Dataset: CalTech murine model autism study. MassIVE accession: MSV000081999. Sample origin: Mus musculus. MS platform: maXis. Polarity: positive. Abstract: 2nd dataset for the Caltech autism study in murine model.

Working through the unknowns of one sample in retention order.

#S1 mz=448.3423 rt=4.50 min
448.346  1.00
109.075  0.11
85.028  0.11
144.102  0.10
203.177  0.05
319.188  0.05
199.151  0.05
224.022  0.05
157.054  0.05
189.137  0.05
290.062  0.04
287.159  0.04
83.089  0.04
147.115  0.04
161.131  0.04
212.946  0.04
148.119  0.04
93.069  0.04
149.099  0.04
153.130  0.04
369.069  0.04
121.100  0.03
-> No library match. Formula: undetermined. Fragments with one fitting formula: 144.102 C7H14NO2+, 93.069 C7H9+, 85.028 C4H5O2+.

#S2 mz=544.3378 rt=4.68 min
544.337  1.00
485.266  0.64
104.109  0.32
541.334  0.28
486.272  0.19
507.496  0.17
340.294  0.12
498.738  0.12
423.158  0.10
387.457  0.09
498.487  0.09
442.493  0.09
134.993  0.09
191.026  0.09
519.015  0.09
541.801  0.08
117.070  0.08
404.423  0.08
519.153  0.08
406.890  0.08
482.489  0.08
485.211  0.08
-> Tentative composition C26H52NNaO7P+.

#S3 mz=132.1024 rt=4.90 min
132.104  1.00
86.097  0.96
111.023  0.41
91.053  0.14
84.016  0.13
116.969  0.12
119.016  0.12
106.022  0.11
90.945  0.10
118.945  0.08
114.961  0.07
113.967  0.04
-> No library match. Formula: undetermined. Mass differences fit CH2O2 to 86.097. Fragments with one fitting formula: 86.097 C5H12N+. Possible markers: 86.097 (leucine or isoleucine immonium).

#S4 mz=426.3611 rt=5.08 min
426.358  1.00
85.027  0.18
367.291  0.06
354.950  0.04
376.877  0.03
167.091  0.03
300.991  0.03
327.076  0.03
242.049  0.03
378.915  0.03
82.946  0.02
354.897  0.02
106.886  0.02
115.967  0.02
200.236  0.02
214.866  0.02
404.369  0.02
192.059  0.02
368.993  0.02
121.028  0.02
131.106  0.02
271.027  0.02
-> Tentative composition C25H48NO4+. This scan alone may not settle the call.

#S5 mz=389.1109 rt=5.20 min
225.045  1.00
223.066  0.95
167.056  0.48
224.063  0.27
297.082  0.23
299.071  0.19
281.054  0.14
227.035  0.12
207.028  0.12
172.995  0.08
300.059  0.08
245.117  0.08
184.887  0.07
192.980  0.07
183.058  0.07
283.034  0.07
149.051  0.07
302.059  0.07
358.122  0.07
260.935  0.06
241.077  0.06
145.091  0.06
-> Tentative composition C20H16F3N2O3+.
Peaks:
m/z 302.059 C16H10F2NO3+ (loss of C4H6FN)
m/z 225.045 C13H6FN2O+
m/z 207.028 C8H6F3O3+
m/z 183.058 C5H9F2N2O3+

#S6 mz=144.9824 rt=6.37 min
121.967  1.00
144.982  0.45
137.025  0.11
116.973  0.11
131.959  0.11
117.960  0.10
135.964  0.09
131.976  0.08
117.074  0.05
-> Likely inorganic or metal-containing ion.

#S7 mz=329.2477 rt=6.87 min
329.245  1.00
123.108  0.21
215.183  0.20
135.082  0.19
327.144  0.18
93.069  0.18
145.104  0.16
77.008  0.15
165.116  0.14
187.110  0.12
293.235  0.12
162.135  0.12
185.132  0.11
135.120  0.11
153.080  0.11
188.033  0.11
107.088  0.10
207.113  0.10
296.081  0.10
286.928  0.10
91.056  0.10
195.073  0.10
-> Tentative composition C22H33O2+. Much of the strong signal is not assigned to this ion.

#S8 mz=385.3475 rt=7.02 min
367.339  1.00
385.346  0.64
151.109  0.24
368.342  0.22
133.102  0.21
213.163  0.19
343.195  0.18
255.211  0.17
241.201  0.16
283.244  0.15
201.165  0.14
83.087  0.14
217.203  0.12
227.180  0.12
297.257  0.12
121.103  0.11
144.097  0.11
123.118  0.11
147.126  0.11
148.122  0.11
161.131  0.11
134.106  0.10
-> The ion is C27H45O+.

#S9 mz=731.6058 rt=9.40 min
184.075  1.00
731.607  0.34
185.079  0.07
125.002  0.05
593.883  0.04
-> The ion is C41H84N2O6P+. Class: Sphingolipids. This scan alone may not settle the call.
Peaks:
m/z 731.607 C41H84N2O6P+ precursor
m/z 184.075 C12H10NO+

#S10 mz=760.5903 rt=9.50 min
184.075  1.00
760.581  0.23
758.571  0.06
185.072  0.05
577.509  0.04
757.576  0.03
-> Likely formula C42H82NO8P ([M+H]+, ion C42H83NO8P+). Class: Glycerophospholipids.
Peaks:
m/z 760.581 C42H83NO8P+ precursor
m/z 184.075 C12H10NO+

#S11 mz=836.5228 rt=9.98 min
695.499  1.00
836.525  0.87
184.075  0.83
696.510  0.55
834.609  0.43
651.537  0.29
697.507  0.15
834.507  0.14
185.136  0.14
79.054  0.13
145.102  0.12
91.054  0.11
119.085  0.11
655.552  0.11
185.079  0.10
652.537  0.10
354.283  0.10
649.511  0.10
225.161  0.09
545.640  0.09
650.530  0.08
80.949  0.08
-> Tentative composition C49H75NO8P+. Class: Glycerophospholipids.
Peaks:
m/z 836.525 C49H75NO8P+ precursor
m/z 696.510 C43H71NO4P+
m/z 651.537 C43H71O4+
m/z 225.161 C10H26O3P+
m/z 184.075 C12H10NO+
m/z 119.085 C9H11+
m/z 91.054 C7H7+
m/z 79.054 C6H7+

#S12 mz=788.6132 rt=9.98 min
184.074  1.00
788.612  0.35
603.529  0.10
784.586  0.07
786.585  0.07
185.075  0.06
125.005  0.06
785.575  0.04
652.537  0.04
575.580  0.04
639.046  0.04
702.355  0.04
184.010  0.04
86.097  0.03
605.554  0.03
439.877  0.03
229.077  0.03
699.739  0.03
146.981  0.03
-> Likely formula C44H86NO8P ([M+H]+, ion C44H87NO8P+). Class: Glycerophospholipids.
Peaks:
m/z 788.612 C44H87NO8P+ precursor
m/z 603.529 C39H71O4+
m/z 184.074 C5H15NO4P+

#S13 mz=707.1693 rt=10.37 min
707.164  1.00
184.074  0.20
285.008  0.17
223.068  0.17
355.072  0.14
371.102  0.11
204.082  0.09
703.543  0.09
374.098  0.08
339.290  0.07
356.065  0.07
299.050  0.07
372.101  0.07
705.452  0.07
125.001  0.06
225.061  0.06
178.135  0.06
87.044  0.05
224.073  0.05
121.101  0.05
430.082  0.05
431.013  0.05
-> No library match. Formula: undetermined. Fragments with one fitting formula: 121.101 C9H13+, 87.044 C4H7O2+.

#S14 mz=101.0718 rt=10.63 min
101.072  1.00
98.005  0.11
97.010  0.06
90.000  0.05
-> Tentative composition C4H9N2O+. This scan alone may not settle the call.

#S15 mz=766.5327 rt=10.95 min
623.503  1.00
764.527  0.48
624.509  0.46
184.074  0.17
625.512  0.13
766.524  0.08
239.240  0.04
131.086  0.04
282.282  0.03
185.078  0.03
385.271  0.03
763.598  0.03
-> Tentative composition C43H77NO8P+. Class: Glycerophospholipids. This scan alone may not settle the call.
Peaks:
m/z 131.086 C10H11+
